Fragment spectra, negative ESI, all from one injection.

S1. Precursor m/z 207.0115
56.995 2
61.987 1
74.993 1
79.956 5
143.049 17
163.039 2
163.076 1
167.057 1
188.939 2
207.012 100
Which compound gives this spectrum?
[M-H]- of C10H8O3S; best candidate, uncertain: 2-Naphthalenesulfonic acid, O=S(=O)(O)c1ccc2ccccc2c1. Elutes at 1.9 min. Energy setting: 35.

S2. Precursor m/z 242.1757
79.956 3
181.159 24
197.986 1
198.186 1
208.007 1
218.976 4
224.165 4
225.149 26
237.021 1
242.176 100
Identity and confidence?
Composition C13H24NO3-; not identified further. A better scan would help confirm this. Elutes at 2.0 min. Energy setting: 35.

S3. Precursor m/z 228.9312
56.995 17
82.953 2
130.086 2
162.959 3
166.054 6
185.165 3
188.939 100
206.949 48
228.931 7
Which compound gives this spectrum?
Likely inorganic or metal-containing ion. Elutes at 2.0 min. Energy setting: 35.

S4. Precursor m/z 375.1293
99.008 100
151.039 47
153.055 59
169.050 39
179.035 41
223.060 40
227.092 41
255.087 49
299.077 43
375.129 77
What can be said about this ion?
Composition C16H23O10-; not identified further. Elutes at 2.0 min. Energy setting: 35.

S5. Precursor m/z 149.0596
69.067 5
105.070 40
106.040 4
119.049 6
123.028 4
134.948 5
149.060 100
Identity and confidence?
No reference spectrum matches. No formula scored well. Neutral losses: CH2O to 119.049, CO2 to 105.070. Elutes at 2.0 min. Energy setting: 35.

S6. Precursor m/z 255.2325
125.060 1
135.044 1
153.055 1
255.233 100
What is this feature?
Best ion formula, uncertain: C16H31O2-. A better scan would help confirm this. Elutes at 2.1 min. Energy setting: 35.

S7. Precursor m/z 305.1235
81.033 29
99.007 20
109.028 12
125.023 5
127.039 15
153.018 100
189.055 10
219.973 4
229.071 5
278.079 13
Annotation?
Likely formula C13H22O8 ([M-H]-, ion C13H21O8-). Elutes at 2.1 min. Energy setting: 35.

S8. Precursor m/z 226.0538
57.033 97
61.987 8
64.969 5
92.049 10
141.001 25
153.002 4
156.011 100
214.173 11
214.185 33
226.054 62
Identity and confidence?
Composition C10H12NO3S-; not identified further. Elutes at 2.2 min. Energy setting: 35.

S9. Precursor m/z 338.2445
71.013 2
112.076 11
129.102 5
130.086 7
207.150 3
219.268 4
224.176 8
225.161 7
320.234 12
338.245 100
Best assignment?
Likely formula C18H33N3O3 ([M-H]-, ion C18H32N3O3-). Elutes at 2.2 min. Energy setting: 35.

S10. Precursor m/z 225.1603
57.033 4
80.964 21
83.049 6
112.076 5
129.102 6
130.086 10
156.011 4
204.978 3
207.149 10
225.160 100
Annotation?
Composition C12H21N2O2-; not identified further. A better scan would help confirm this. Elutes at 2.3 min. Energy setting: 35.

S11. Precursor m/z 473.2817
111.879 1
165.059 1
192.003 1
205.159 7 C14H21O-
226.900 1
226.912 1
427.468 1
443.916 1
457.252 4 C27H38O4P- (CH4 lost)
473.283 100 C28H42O4P- precursor
What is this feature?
Best ion formula, uncertain: C28H42O4P-. A better scan would help confirm this. Elutes at 2.3 min. Energy setting: 35.
Structure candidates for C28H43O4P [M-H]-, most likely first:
  bis(3,5-ditert-butyl-4-hydroxyphenyl)phosphinic acid, CC(C)(C)c1cc(P(=O)(O)c2cc(C(C)(C)C)c(O)c(C(C)(C)C)c2)cc(C(C)(C)C)c1O: 0.23
  bis(2,4-ditert-butylphenyl) hydrogen phosphate, CC(C)(C)c1ccc(OP(=O)(O)Oc2ccc(C(C)(C)C)cc2C(C)(C)C)c(C(C)(C)C)c1: 0.10
  CC(C)(C)CC(C)(C)c1ccc(OP(=O)(O)Oc2ccc(C(C)(C)CC(C)(C)C)cc2)cc1: 0.04
  not listed: 0.63

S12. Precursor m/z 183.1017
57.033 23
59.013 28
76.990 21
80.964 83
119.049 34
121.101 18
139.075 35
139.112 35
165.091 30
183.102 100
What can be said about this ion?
Best ion formula, uncertain: C10H15O3-. A better scan would help confirm this. Elutes at 2.3 min. Energy setting: 35.

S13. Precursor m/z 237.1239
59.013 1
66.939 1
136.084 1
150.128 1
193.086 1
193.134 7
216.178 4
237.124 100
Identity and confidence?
Composition C12H17N2O3-; not identified further. A better scan would help confirm this. Elutes at 2.3 min. Energy setting: 35.

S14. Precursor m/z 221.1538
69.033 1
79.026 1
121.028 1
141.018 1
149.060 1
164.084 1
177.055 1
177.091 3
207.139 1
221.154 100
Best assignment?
Best ion formula, uncertain: C14H21O2-. A better scan would help confirm this. Elutes at 2.4 min. Energy setting: 35.

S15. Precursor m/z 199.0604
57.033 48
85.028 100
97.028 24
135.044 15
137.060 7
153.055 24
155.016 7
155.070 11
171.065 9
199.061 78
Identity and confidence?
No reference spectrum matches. No formula scored well. Neutral losses: CO2 to 155.070, CH2O2 to 153.055, CH2O2 + H2O to 135.044. Elutes at 2.4 min. Energy setting: 35.

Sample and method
Acquired on: Q Exactive
Sample: time: 0 hours; setting: Puget Sound seawater, 8 m depth, summer; method: HILIC negative mode DDA; material: marine particulate matter on filter; treatment: unamended control (no labelled homarine); latitude and longitude as deposited: 48.15 N, 123.01 W
Data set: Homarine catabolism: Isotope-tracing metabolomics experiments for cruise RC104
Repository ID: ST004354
